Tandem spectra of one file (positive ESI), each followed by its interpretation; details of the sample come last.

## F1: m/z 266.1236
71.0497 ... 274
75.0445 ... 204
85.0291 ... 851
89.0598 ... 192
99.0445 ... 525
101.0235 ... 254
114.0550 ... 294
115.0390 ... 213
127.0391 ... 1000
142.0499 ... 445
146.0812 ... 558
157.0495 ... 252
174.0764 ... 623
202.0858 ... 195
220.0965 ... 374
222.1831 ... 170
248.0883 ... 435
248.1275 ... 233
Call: Fragments with one fitting formula: 174.0764 C7H12NO4+, 146.0812 C6H12NO3+, 115.0390 C5H7O3+, 114.0550 C5H8NO2+, 101.0235 C4H5O3+, 99.0445 C5H7O2+, 89.0598 C4H9O2+, 85.0291 C4H5O2+, 75.0445 C3H7O2+, 71.0497 C4H7O+. No formula scored well. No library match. Eluted at 101 s.

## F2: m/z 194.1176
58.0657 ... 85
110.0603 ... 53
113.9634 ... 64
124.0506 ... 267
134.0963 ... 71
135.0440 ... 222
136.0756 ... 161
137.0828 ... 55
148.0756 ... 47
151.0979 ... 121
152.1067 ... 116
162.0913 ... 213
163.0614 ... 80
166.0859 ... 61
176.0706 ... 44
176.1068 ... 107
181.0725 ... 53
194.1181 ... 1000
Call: Ion formula C11H16NO2+; adduct and structure open. (p = 0.98). Eluted at 102 s.
Peaks:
  m/z 58.0657 C3H8N+
  m/z 110.0603 C6H8NO+ (C5H8O lost)
  m/z 134.0963 C9H12N+ (C2H4O2 lost)
  m/z 135.0440 C8H7O2+ (C3H9N lost)
  m/z 136.0756 C8H10NO+ (C3H6O lost)
  m/z 148.0756 C9H10NO+ (C2H6O lost)
  m/z 152.1067 C9H14NO+ (C2H2O lost)
  m/z 162.0913 C10H12NO+ (CH4O lost)
  m/z 166.0859 C9H12NO2+ (C2H4 lost)
  m/z 176.1068 C11H14NO+ (H2O lost)
  m/z 194.1181 C11H16NO2+ (precursor)

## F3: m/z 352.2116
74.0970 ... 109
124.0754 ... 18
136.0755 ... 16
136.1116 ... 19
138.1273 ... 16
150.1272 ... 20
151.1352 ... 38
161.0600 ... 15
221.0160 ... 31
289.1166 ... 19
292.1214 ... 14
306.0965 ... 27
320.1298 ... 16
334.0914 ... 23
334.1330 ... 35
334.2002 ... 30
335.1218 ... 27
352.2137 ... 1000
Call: Tentative composition C19H30NO5+. Eluted at 112 s.

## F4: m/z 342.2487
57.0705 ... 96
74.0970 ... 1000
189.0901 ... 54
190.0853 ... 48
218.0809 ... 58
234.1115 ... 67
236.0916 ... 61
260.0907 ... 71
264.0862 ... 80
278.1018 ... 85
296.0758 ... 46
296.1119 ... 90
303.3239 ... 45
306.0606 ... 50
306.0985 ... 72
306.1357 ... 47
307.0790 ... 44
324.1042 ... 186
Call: Fragments with one fitting formula: 74.0970 C4H12N+, 57.0705 C4H9+. No formula scored well. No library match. Eluted at 120 s.

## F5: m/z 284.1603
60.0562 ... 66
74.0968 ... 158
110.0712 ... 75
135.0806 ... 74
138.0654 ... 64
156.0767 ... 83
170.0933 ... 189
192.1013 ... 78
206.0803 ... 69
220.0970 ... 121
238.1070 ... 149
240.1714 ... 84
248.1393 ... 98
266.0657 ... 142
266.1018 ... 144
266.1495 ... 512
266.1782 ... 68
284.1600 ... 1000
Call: Tentative composition C13H22N3O4+. This ion alone may not settle the call. Eluted at 123 s.

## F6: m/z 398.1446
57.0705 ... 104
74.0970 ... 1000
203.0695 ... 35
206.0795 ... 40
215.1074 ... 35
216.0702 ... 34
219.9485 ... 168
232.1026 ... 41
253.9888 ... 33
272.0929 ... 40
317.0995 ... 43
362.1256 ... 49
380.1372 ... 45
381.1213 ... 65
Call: Fragments with one fitting formula: 74.0970 C4H12N+, 57.0705 C4H9+. No formula scored well. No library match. Eluted at 129 s.

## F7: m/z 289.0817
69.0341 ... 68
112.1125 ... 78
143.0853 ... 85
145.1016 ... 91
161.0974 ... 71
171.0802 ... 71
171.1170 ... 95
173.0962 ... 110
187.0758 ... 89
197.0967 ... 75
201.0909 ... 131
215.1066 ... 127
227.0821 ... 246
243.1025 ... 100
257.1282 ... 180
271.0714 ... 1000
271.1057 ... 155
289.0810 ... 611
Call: Tentative composition C14H13N2O5+. (p = 0.80). Eluted at 131 s.
Peaks:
  m/z 69.0341 C4H5O+
  m/z 143.0853 C11H11+
  m/z 145.1016 C11H13+
  m/z 161.0974 C11H13O+
  m/z 171.0802 C12H11O+
  m/z 173.0962 C12H13O+
  m/z 187.0758 C12H11O2+
  m/z 201.0909 C13H13O2+ (CN2O3 lost)
  m/z 227.0821 C13H11N2O2+ (CH2O3 lost)
  m/z 271.0714 C14H11N2O4+ (H2O lost)
  m/z 289.0810 C14H13N2O5+ (precursor)

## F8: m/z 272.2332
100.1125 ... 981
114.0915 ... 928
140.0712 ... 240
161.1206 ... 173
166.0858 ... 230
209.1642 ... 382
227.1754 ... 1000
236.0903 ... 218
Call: Losses from the precursor: C2H7N to 227.1754. Tentative formulas, best first: C14H30N3O2+ (score 0.67, explains 71%). The first would be C14H29N3O2 as [M+H]+. Under C14H30N3O2+: main product ions: 227.1754 C12H23N2O2+, 140.0712 C7H10NO2+, 114.0915 C6H12NO+, 100.1125 C6H14N+. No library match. Eluted at 137 s.

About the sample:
Source given for the study: environmental samples
Acquired on: Q Exactive
Material: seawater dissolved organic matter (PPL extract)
Method: LC-MS/MS positive mode, Q Exactive
Setting: shipboard incubation experiment
Project: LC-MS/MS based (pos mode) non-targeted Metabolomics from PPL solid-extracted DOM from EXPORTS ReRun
